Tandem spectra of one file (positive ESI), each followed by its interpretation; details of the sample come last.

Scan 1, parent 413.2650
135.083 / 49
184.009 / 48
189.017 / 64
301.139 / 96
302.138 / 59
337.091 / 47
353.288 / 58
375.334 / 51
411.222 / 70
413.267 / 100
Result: Ion formula probably C24H38NaO4+. Eluted at 180 s.

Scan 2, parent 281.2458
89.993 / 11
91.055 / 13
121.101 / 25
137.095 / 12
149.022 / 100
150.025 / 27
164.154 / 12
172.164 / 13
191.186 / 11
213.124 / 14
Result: Not annotated. Eluted at 400 s.

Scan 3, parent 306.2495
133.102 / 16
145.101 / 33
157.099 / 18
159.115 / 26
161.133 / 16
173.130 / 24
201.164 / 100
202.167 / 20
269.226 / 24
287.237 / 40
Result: Ion formula probably C20H33O2+. What was isolated is the M+1 isotope of that ion. Confidence 0.89. Eluted at 400 s.

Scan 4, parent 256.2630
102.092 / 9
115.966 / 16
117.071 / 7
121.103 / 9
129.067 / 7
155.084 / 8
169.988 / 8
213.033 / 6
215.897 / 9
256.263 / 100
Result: Unassigned. Eluted at 653 s.

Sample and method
Acquired on: maXis
Run type: blank
Project: Cave Bacteria Metabolic Profiling
Repository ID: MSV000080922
